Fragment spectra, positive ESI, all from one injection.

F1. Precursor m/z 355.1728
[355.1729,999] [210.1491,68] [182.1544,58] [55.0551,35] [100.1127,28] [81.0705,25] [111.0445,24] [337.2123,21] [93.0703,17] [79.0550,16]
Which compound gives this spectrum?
Fragments with one fitting formula: 111.0445 C6H7O2+, 100.1127 C6H14N+, 93.0703 C7H9+, 81.0705 C6H9+. No formula scored well. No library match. Collision energy 27.5.

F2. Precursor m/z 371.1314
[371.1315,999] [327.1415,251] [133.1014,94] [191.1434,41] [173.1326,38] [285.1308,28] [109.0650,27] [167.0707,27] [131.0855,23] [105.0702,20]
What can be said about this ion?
Precursor loses CO2 to 327.1415, C3H2O3 to 285.1308. Fragments with one fitting formula: 173.1326 C13H17+, 167.0707 C9H11O3+, 133.1014 C10H13+, 131.0855 C10H11+, 109.0650 C7H9O+, 105.0702 C8H9+. Tentative formulas, best first: C15H24NaO9+ (score 0.47, explains 100%). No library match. Collision energy 27.5.

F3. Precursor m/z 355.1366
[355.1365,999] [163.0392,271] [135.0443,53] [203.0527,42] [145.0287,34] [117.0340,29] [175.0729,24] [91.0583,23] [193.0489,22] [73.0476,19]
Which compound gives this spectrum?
Tentative composition C15H24NaO8+. Collision energy 27.5.
Fragment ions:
  m/z 117.0340 C8H5O+
  m/z 135.0443 C8H7O2+
  m/z 145.0287 C9H5O2+
  m/z 163.0392 C9H7O3+ loss of C6H17NaO5
  m/z 175.0729 C9H12NaO2+ loss of C6H12O6
  m/z 193.0489 C10H9O4+ loss of C5H15NaO4
  m/z 203.0527 C6H12NaO6+ loss of C9H12O2
  m/z 355.1365 C15H24NaO8+ precursor

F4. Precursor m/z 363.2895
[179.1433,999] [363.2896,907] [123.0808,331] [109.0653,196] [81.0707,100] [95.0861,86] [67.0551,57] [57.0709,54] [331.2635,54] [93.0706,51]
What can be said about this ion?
[M+H]+ of C23H38O3; a weak lead is methyl 11-(3,4-dimethyl-5-pentylfuran-2-yl)undec-10-enoate, CCCCCc1oc(C=CCCCCCCCCC(=O)OC)c(C)c1C or something close to it. Collision energy 27.5.
Candidates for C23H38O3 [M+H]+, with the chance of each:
  methyl 11-(3,4-dimethyl-5-pentylfuran-2-yl)undec-10-enoate, CCCCCc1oc(C=CCCCCCCCCC(=O)OC)c(C)c1C 0.58
  something else 0.42
Fragment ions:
  m/z 57.0709 C4H9+
  m/z 67.0551 C5H7+
  m/z 81.0707 C6H9+
  m/z 93.0706 C7H9+
  m/z 95.0861 C7H11+
  m/z 109.0653 C7H9O+
  m/z 123.0808 C8H11O+
  m/z 179.1433 C12H19O+ loss of C11H20O2
  m/z 331.2635 C22H35O2+ loss of CH4O
  m/z 363.2896 C23H39O3+ precursor

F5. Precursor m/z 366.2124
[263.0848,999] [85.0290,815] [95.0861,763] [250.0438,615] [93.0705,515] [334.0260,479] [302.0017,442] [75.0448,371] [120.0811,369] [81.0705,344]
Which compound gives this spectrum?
Tentative composition C16H32NO8+. Collision energy 27.5.
Fragment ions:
  m/z 75.0448 C3H7O2+
  m/z 81.0705 C6H9+
  m/z 85.0290 C4H5O2+
  m/z 93.0705 C7H9+
  m/z 95.0861 C7H11+

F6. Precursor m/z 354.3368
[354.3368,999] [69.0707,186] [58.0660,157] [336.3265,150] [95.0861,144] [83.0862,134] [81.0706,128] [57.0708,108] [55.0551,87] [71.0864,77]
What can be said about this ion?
Ion C22H44NO2+, likely [M+H]+ of C22H43NO2; structure open. Collision energy 27.5.
Fragment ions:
  m/z 55.0551 C4H7+
  m/z 57.0708 C4H9+
  m/z 58.0660 C3H8N+
  m/z 69.0707 C5H9+
  m/z 71.0864 C5H11+
  m/z 81.0706 C6H9+
  m/z 83.0862 C6H11+
  m/z 95.0861 C7H11+
  m/z 336.3265 C22H42NO+ loss of H2O
  m/z 354.3368 C22H44NO2+ precursor

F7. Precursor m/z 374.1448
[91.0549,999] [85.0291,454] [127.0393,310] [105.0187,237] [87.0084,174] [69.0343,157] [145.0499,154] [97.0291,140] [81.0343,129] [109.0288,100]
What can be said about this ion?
[M+NH4]+ of C16H20O9; a weak lead is O=C(O)CC(=O)OCC1OC(OCc2ccccc2)C(O)C(O)C1O or something close to it. Class: Organooxygen compounds. Collision energy 27.5.
Candidates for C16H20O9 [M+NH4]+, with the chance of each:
  O=C(O)CC(=O)OCC1OC(OCc2ccccc2)C(O)C(O)C1O 0.56
  something else 0.44
Fragment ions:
  m/z 69.0343 C4H5O+
  m/z 81.0343 C5H5O+
  m/z 85.0291 C4H5O2+
  m/z 87.0084 C3H3O3+
  m/z 91.0549 C7H7+
  m/z 97.0291 C5H5O2+
  m/z 105.0187 C3H5O4+
  m/z 109.0288 C6H5O2+
  m/z 127.0393 C6H7O3+
  m/z 145.0499 C6H9O4+

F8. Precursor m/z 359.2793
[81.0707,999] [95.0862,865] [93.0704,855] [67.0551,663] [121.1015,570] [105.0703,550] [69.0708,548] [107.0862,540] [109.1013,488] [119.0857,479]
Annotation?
Ion C20H39O5+, likely [M+H]+ of C20H38O5; structure open. Collision energy 27.5.
Fragment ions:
  m/z 67.0551 C5H7+
  m/z 69.0708 C5H9+
  m/z 81.0707 C6H9+
  m/z 93.0704 C7H9+
  m/z 95.0862 C7H11+
  m/z 105.0703 C8H9+
  m/z 107.0862 C8H11+
  m/z 109.1013 C8H13+
  m/z 119.0857 C9H11+
  m/z 121.1015 C9H13+

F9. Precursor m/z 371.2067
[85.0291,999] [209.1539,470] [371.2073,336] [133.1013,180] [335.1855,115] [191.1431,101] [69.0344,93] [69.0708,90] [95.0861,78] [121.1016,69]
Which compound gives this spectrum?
Ion C19H31O7+, likely [M+H]+ of C19H30O7; structure open. Collision energy 27.5.
Fragment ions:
  m/z 69.0344 C4H5O+
  m/z 69.0708 C5H9+
  m/z 85.0291 C4H5O2+
  m/z 95.0861 C7H11+
  m/z 121.1016 C9H13+
  m/z 133.1013 C10H13+
  m/z 191.1431 C13H19O+ loss of C6H12O6
  m/z 209.1539 C13H21O2+ loss of C6H10O5
  m/z 335.1855 C19H27O5+ loss of 2 H2O
  m/z 371.2073 C19H31O7+ precursor

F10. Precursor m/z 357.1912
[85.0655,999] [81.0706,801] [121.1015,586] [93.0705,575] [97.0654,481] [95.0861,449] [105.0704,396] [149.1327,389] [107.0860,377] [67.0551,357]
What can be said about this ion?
Tentative composition C18H29O7+. Collision energy 27.5.
Fragment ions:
  m/z 67.0551 C5H7+
  m/z 81.0706 C6H9+
  m/z 85.0655 C5H9O+
  m/z 93.0705 C7H9+
  m/z 95.0861 C7H11+
  m/z 97.0654 C6H9O+
  m/z 105.0704 C8H9+
  m/z 107.0860 C8H11+
  m/z 121.1015 C9H13+
  m/z 149.1327 C11H17+

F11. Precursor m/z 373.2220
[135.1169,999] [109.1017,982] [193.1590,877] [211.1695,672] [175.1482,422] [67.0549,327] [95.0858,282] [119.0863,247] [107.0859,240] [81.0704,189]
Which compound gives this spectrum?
Ion C19H33O7+, likely [M+H]+ of C19H32O7; structure open. Collision energy 27.5.
Candidates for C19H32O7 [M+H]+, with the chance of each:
  CC1=CC(=O)CC(C)(C)C1CCC(C)OC1OC(CO)C(O)C(O)C1O 0.12
  something else 0.88
Fragment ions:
  m/z 67.0549 C5H7+
  m/z 81.0704 C6H9+
  m/z 95.0858 C7H11+
  m/z 107.0859 C8H11+
  m/z 109.1017 C8H13+
  m/z 119.0863 C9H11+
  m/z 135.1169 C10H15+
  m/z 175.1482 C13H19+ loss of C6H14O7
  m/z 193.1590 C13H21O+ loss of C6H12O6
  m/z 211.1695 C13H23O2+ loss of C6H10O5

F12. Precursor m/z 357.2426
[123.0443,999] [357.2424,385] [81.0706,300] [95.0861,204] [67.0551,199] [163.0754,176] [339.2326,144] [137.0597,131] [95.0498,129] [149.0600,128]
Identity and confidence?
Ion C23H33O3+, likely [M+H]+ of C23H32O3; structure open. Collision energy 27.5.
Fragment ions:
  m/z 67.0551 C5H7+
  m/z 81.0706 C6H9+
  m/z 95.0498 C6H7O+
  m/z 95.0861 C7H11+
  m/z 123.0443 C7H7O2+
  m/z 137.0597 C8H9O2+
  m/z 149.0600 C9H9O2+
  m/z 163.0754 C10H11O2+ loss of C13H22O
  m/z 339.2326 C23H31O2+ loss of H2O
  m/z 357.2424 C23H33O3+ precursor

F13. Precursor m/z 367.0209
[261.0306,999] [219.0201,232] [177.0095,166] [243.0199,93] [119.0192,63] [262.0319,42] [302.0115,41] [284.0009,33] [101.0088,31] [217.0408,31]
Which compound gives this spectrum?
Tentative formulas, best first: C10H13ClN4O7P+ (score 0.22, explains 72%). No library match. Collision energy 27.5.

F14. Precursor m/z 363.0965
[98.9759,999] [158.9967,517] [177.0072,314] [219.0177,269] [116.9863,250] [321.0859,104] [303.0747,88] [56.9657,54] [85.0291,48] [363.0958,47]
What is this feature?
Probably not a sample metabolite as such: calcium adduct ion, CaC13H23O9+. Collision energy 27.5.

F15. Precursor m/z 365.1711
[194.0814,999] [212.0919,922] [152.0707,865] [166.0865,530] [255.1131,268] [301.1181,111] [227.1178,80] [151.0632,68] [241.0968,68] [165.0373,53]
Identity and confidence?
Tentative formulas, best first: C18H25N2O6+ (score 0.70, explains 84%). The first would be C18H24N2O6 as [M+H]+. If C18H25N2O6+: peaks explained: 301.1181 C16H17N2O4+, 255.1131 C15H15N2O2+, 227.1178 C14H15N2O+, 212.0919 C10H14NO4+, 194.0814 C10H12NO3+, 166.0865 C9H12NO2+, 152.0707 C8H10NO2+. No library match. Collision energy 27.5.

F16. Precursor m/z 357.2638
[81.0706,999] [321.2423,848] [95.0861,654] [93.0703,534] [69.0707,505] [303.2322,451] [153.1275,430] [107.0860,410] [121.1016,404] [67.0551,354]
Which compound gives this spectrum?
Ion C20H37O5+, likely [M+H]+ of C20H36O5; structure open. Collision energy 27.5.
Fragment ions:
  m/z 67.0551 C5H7+
  m/z 69.0707 C5H9+
  m/z 81.0706 C6H9+
  m/z 93.0703 C7H9+
  m/z 95.0861 C7H11+
  m/z 107.0860 C8H11+
  m/z 121.1016 C9H13+
  m/z 153.1275 C10H17O+
  m/z 303.2322 C20H31O2+ loss of 3 H2O
  m/z 321.2423 C20H33O3+ loss of 2 H2O

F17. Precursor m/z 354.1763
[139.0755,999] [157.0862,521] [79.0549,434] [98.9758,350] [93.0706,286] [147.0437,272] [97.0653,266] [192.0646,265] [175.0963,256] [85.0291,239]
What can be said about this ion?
Fragments with one fitting formula: 157.0862 C8H13O3+, 97.0653 C6H9O+. No formula scored well. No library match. Collision energy 27.5.

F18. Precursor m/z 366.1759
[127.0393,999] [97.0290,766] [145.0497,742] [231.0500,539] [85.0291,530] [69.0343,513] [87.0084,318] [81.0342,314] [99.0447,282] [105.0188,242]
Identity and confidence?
[M+NH4]+ of C15H24O9; a weak lead is CCC=CCCOC1OC(COC(=O)CC(=O)O)C(O)C(O)C1O or something close to it. Collision energy 27.5.
Candidates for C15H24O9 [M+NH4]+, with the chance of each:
  CCC=CCCOC1OC(COC(=O)CC(=O)O)C(O)C(O)C1O 0.43
  something else 0.57
Fragment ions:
  m/z 69.0343 C4H5O+
  m/z 81.0342 C5H5O+
  m/z 85.0291 C4H5O2+
  m/z 87.0084 C3H3O3+
  m/z 97.0290 C5H5O2+
  m/z 99.0447 C5H7O2+
  m/z 105.0188 C3H5O4+
  m/z 127.0393 C6H7O3+
  m/z 145.0497 C6H9O4+

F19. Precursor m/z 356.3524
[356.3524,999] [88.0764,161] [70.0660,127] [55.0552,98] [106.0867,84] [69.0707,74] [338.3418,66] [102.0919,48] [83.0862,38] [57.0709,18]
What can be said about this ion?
[M+H]+ of C22H45NO2; probably n-oleyldiethanolamine, CCCCCCCCC=CCCCCCCCCN(CCO)CCO or a near isomer. Collision energy 27.5.
Candidates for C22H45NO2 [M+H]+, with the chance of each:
  n-oleyldiethanolamine, CCCCCCCCC=CCCCCCCCCN(CCO)CCO 0.72
  something else 0.28
Fragment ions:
  m/z 55.0552 C4H7+
  m/z 57.0709 C4H9+
  m/z 69.0707 C5H9+
  m/z 70.0660 C4H8N+
  m/z 83.0862 C6H11+
  m/z 88.0764 C4H10NO+
  m/z 102.0919 C5H12NO+
  m/z 106.0867 C4H12NO2+
  m/z 338.3418 C22H44NO+ loss of H2O
  m/z 356.3524 C22H46NO2+ precursor

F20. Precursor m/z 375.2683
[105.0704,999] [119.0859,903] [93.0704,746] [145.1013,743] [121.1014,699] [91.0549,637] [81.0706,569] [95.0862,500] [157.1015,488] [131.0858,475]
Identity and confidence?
Tentative composition C27H35O+. Collision energy 27.5.
Candidates, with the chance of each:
  3-hydroxy-10'-apo-alpha-carotenal, CC(C=CC=O)=CC=CC=C(C)C=CC=C(C)C=CC1C(C)=CC(O)CC1(C)C as [M+H-H2O]+ 0.13
  CC(C=CC=O)=CC=CC=C(C)C=CC=C(C)C=CC1C(C)=CC=CC1(C)C as [M+H]+ (in silico) 0.09
  something else 0.78
Fragment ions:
  m/z 81.0706 C6H9+
  m/z 91.0549 C7H7+
  m/z 93.0704 C7H9+
  m/z 95.0862 C7H11+
  m/z 105.0704 C8H9+
  m/z 119.0859 C9H11+
  m/z 121.1014 C9H13+
  m/z 131.0858 C10H11+
  m/z 145.1013 C11H13+
  m/z 157.1015 C12H13+

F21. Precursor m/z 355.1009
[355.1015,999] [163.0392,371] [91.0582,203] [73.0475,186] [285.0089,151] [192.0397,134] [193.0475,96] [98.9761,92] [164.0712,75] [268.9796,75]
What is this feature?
Precursor loses C6H10O5 to 193.0475. No formula scored well. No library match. Collision energy 27.5.

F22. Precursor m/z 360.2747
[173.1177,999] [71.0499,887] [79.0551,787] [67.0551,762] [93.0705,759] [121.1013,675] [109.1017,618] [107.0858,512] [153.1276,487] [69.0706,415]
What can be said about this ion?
Ion C19H38NO5+, likely [M+NH4]+ of C19H34O5; structure open. Collision energy 27.5.
Fragment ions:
  m/z 67.0551 C5H7+
  m/z 69.0706 C5H9+
  m/z 71.0499 C4H7O+
  m/z 79.0551 C6H7+
  m/z 93.0705 C7H9+
  m/z 107.0858 C8H11+
  m/z 109.1017 C8H13+
  m/z 121.1013 C9H13+
  m/z 153.1276 C10H17O+
  m/z 173.1177 C9H17O3+ loss of C10H21NO2

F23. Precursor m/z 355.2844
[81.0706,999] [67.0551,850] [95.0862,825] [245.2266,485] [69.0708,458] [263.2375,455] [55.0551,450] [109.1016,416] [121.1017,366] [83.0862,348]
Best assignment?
Ion C21H39O4+, likely [M+H]+ of C21H38O4; structure open. Collision energy 27.5.
Fragment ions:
  m/z 55.0551 C4H7+
  m/z 67.0551 C5H7+
  m/z 69.0708 C5H9+
  m/z 81.0706 C6H9+
  m/z 83.0862 C6H11+
  m/z 95.0862 C7H11+
  m/z 109.1016 C8H13+
  m/z 121.1017 C9H13+
  m/z 245.2266 C18H29+ loss of C3H10O4
  m/z 263.2375 C18H31O+ loss of C3H8O3

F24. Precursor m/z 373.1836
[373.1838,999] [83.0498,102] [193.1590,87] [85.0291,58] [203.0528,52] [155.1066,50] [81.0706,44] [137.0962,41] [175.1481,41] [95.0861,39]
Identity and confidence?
Fragments with one fitting formula: 155.1066 C9H15O2+, 137.0962 C9H13O+, 95.0861 C7H11+, 83.0498 C5H7O+. No formula scored well. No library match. Collision energy 27.5.

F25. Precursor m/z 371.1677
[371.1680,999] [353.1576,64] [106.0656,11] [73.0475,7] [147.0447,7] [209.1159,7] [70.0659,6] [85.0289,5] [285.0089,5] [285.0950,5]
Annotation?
Tentative composition C16H28NaO8+. Collision energy 27.5.
Fragment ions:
  m/z 85.0289 C4H5O2+
  m/z 147.0447 C9H7O2+
  m/z 209.1159 C10H18NaO3+ loss of C6H10O5
  m/z 285.0950 C11H18NaO7+ loss of C5H10O
  m/z 353.1576 C16H26NaO7+ loss of H2O
  m/z 371.1680 C16H28NaO8+ precursor

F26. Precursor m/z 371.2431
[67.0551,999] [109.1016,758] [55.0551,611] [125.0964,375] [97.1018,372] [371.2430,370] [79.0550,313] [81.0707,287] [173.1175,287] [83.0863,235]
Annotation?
Ion C20H35O6+, likely [M+H]+ of C20H34O6; structure open. Collision energy 27.5.
Fragment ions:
  m/z 55.0551 C4H7+
  m/z 67.0551 C5H7+
  m/z 79.0550 C6H7+
  m/z 81.0707 C6H9+
  m/z 83.0863 C6H11+
  m/z 97.1018 C7H13+
  m/z 109.1016 C8H13+
  m/z 125.0964 C8H13O+
  m/z 173.1175 C9H17O3+ loss of C11H18O3
  m/z 371.2430 C20H35O6+ precursor

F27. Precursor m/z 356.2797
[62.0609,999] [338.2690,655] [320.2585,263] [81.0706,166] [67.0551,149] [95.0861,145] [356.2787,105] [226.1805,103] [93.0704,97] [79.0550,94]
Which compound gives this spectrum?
A weak lead: NAE 18:2;O2, C20H37NO4, [M+H]+. Collision energy 27.5.
Fragment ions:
  m/z 62.0609 C2H8NO+
  m/z 67.0551 C5H7+
  m/z 79.0550 C6H7+
  m/z 81.0706 C6H9+
  m/z 93.0704 C7H9+
  m/z 95.0861 C7H11+
  m/z 226.1805 C13H24NO2+ loss of C7H14O2
  m/z 320.2585 C20H34NO2+ loss of 2 H2O
  m/z 338.2690 C20H36NO3+ loss of H2O
  m/z 356.2787 C20H38NO4+ precursor

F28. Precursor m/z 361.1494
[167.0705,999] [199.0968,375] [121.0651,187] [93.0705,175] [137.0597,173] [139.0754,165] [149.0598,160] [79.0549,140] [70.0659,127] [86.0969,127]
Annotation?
Precursor loses C6H10O5 to 199.0968. Fragments with one fitting formula: 121.0651 C8H9O+, 93.0705 C7H9+, 86.0969 C5H12N+. No formula scored well. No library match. Collision energy 27.5.

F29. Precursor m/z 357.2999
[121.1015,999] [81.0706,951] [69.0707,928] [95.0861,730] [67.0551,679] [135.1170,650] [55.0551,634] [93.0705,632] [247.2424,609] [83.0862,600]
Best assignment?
A weak lead: MG 18:1, C21H40O4, [M+H]+. Collision energy 27.5.
Fragment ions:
  m/z 55.0551 C4H7+
  m/z 67.0551 C5H7+
  m/z 69.0707 C5H9+
  m/z 81.0706 C6H9+
  m/z 83.0862 C6H11+
  m/z 93.0705 C7H9+
  m/z 95.0861 C7H11+
  m/z 121.1015 C9H13+
  m/z 135.1170 C10H15+
  m/z 247.2424 C18H31+ loss of C3H10O4

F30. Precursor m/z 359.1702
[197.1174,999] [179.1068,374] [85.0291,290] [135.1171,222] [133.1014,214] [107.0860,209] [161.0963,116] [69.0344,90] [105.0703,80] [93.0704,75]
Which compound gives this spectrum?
[M+H]+ of C17H26O8; a weak lead is CC1(C)CC(OC2OC(CO)C(O)C(O)C2O)CC2(C)OC(=O)C=C12 or something close to it. Collision energy 27.5.
Candidates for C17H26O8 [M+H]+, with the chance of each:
  CC1(C)CC(OC2OC(CO)C(O)C(O)C2O)CC2(C)OC(=O)C=C12 0.61
  something else 0.39
Fragment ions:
  m/z 69.0344 C4H5O+
  m/z 85.0291 C4H5O2+
  m/z 93.0704 C7H9+
  m/z 105.0703 C8H9+
  m/z 107.0860 C8H11+
  m/z 133.1014 C10H13+
  m/z 135.1171 C10H15+
  m/z 161.0963 C11H13O+ loss of C6H14O7
  m/z 179.1068 C11H15O2+ loss of C6H12O6
  m/z 197.1174 C11H17O3+ loss of C6H10O5

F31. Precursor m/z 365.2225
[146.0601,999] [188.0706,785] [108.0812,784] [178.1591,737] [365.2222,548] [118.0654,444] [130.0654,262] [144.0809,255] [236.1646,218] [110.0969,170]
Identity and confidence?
Tentative formulas, best first: C23H29N2O2+ (score 0.79, explains 94%). If C23H29N2O2+: main product ions: 236.1646 C14H22NO2+, 188.0706 C11H10NO2+, 178.1591 C12H20N+, 146.0601 C9H8NO+, 144.0809 C10H10N+, 130.0654 C9H8N+, 118.0654 C8H8N+, 110.0969 C7H12N+, 108.0812 C7H10N+. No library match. Collision energy 27.5.

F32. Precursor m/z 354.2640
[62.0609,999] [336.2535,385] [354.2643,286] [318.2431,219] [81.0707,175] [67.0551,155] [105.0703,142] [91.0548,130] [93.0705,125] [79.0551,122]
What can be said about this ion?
Ion C20H36NO4+, likely [M+H]+ of C20H35NO4; structure open. Collision energy 27.5.
Fragment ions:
  m/z 62.0609 C2H8NO+
  m/z 67.0551 C5H7+
  m/z 79.0551 C6H7+
  m/z 81.0707 C6H9+
  m/z 91.0548 C7H7+
  m/z 93.0705 C7H9+
  m/z 105.0703 C8H9+
  m/z 318.2431 C20H32NO2+ loss of 2 H2O
  m/z 336.2535 C20H34NO3+ loss of H2O
  m/z 354.2643 C20H36NO4+ precursor

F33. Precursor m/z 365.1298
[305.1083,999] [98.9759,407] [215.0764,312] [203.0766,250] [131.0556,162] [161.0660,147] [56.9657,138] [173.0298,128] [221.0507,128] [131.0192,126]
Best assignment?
Precursor loses C2H4O2 to 305.1083, C6H10O5 to 203.0766. No formula scored well. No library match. Collision energy 27.5.

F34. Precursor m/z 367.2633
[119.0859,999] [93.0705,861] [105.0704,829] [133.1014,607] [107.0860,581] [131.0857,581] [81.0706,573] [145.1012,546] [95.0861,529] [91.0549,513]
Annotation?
Fragments with one fitting formula: 145.1012 C11H13+, 133.1014 C10H13+, 131.0857 C10H11+, 119.0859 C9H11+, 107.0860 C8H11+, 105.0704 C8H9+, 95.0861 C7H11+, 93.0705 C7H9+, 91.0549 C7H7+. Often a marker: 91.0549 (benzyl or tropylium); isomers are possible. No formula scored well. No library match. Collision energy 27.5.

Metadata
Source given for the study: Toxicodendron succedaneum
Instrument: Q Exactive
Data set: Reference metabolome of Toxicodendron succedaneum, several tissues, redundant spectra removed
